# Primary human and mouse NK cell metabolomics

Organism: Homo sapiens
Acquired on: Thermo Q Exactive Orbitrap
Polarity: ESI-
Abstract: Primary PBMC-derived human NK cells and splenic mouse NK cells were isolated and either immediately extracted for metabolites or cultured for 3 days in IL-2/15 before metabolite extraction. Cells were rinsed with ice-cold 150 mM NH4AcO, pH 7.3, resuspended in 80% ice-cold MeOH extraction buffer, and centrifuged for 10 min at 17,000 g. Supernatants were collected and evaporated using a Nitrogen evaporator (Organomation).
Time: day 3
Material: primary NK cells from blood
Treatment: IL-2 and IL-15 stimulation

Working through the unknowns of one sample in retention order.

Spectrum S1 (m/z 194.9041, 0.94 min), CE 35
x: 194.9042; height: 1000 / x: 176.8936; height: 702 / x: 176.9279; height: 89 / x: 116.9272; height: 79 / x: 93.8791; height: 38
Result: Likely inorganic or metal-containing ion.

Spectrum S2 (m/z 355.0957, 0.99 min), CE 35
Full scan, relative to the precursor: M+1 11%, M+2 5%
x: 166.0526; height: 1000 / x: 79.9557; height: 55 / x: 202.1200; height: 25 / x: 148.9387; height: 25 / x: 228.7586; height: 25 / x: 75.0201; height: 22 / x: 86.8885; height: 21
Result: Tentative formulas, best first: C15H19N2O6S- 0.37. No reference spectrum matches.

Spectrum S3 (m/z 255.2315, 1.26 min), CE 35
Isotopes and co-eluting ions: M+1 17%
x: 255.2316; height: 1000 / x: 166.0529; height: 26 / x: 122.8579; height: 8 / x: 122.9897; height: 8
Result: Ion formula probably C16H31O2-.

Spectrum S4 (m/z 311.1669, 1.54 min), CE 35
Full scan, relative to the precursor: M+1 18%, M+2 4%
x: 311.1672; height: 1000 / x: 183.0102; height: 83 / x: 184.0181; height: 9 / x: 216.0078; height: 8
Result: Composition C17H27O3S-; not identified further. This scan alone may not settle the call.

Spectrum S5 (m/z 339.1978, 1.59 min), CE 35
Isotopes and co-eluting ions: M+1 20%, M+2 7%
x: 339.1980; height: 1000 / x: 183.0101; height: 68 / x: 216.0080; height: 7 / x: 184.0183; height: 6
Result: Composition C19H31O3S-; not identified further. This scan alone may not settle the call.

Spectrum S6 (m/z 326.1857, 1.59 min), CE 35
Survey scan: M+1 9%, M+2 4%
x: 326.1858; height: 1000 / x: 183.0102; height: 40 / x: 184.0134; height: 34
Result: Composition C18H29O3S-; not identified further. What was isolated is the M+1 isotope of that ion.

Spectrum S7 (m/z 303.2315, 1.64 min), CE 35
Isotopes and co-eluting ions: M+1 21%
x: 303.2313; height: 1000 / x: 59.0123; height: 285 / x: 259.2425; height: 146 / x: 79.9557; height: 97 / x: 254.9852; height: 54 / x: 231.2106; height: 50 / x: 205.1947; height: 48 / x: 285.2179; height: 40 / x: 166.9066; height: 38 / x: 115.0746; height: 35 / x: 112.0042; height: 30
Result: Neutral losses: CO2 to 259.2425. Composition C20H31O2-; not identified further. This scan alone may not settle the call.

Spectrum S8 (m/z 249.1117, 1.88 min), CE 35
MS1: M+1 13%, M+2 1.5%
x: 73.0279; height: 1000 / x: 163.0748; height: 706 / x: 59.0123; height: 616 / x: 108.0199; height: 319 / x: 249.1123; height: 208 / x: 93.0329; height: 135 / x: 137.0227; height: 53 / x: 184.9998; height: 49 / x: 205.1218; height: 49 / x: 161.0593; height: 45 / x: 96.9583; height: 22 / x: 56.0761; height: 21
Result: Fragments with one fitting formula: 108.0199 C4H2N3O-. Tentative formulas, best first: C10H13N6O2- 0.10. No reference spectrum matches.

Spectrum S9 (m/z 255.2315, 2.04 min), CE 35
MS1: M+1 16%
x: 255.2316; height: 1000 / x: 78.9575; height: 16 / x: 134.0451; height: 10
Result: Ion C16H31O2-, likely [M-H]- of C16H32O2; structure open.

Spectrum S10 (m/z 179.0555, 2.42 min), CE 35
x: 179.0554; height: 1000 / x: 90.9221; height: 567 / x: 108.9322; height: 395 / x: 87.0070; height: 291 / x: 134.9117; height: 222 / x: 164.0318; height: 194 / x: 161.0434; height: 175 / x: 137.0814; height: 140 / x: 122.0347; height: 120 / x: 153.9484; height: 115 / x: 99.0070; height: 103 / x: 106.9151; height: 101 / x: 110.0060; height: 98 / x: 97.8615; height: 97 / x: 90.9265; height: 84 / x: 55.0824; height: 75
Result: Ion formula probably C6H11O6-. This spectrum alone may not be enough to confirm it. Some main peaks are unassigned, so the spectrum may be mixed. The spectrum may be mixed.

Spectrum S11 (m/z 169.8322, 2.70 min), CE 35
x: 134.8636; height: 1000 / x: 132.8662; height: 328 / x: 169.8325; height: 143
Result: Likely inorganic or metal-containing ion. The spectrum may be mixed.

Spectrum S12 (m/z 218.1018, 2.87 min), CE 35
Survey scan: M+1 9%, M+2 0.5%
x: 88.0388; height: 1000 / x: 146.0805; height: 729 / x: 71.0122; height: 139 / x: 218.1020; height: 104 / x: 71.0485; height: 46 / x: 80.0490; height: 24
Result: C9H17NO5, seen as [M-H]-; assigned to pantothenic acid, CC(C)(CO)C(O)C(=O)NCCC(=O)O.

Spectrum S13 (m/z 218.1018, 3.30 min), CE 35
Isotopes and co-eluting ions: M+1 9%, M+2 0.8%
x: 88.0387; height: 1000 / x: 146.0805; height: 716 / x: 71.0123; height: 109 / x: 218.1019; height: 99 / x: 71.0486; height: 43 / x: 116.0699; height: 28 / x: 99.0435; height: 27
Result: C9H17NO5, seen as [M-H]-; assigned to pantothenic acid, CC(C)(CO)C(O)C(=O)NCCC(=O)O.

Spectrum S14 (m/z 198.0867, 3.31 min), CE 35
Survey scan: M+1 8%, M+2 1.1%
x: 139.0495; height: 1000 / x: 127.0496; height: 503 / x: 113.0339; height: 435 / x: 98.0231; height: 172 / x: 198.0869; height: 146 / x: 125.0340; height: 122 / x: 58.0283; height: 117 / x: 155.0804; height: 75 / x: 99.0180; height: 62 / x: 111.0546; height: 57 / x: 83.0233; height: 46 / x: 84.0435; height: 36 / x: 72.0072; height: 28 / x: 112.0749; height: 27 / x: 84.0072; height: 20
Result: Composition C8H12N3O3-; not identified further. This scan alone may not settle the call. Some main peaks are unassigned, so the spectrum may be mixed.

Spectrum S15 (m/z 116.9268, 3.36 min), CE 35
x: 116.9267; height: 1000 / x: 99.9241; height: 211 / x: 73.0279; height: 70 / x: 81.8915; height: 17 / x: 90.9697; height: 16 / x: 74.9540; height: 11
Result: Likely inorganic or metal-containing ion.

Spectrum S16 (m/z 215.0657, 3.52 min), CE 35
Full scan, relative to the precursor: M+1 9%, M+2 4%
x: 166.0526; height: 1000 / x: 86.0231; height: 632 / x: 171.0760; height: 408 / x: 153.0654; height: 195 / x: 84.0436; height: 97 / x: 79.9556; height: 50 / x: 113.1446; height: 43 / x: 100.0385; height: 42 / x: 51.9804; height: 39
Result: Neutral losses: CO2 to 171.0760, C5H7NO3 to 86.0231. No formula scored well. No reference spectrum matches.

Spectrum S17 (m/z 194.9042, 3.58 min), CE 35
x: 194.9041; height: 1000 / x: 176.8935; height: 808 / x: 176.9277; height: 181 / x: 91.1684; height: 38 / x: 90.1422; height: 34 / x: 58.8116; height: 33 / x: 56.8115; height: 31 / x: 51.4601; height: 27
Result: Likely inorganic or metal-containing ion.

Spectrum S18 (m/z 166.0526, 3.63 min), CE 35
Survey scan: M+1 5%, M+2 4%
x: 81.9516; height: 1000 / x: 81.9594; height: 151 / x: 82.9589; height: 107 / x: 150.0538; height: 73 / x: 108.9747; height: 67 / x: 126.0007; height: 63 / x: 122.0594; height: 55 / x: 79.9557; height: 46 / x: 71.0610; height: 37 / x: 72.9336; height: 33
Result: Likely inorganic or metal-containing ion.

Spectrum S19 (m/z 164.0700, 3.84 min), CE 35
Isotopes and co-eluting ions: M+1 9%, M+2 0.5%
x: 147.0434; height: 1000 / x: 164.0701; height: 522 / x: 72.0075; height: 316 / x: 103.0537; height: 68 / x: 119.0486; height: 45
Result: Neutral losses: NH3 to 147.0434. Tentative formulas, best first: C7H9F3N- 0.45. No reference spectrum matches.

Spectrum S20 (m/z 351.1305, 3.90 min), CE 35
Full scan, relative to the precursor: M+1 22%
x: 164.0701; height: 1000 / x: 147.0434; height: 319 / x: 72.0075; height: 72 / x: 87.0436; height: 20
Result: Tentative formulas, best first: C15H19N4O6- 0.43. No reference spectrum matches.

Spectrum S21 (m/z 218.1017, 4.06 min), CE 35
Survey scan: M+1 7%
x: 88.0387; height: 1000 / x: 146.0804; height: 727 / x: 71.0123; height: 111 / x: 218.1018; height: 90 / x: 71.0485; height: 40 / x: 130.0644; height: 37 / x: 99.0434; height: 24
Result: C9H17NO5, seen as [M-H]-; assigned to pantothenic acid, CC(C)(CO)C(O)C(=O)NCCC(=O)O.

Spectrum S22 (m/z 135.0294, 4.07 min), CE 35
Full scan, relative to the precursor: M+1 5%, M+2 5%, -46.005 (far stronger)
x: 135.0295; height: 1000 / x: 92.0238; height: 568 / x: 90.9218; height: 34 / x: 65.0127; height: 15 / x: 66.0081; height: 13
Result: Ion formula probably C4H7O5-. This spectrum alone may not be enough to confirm it.
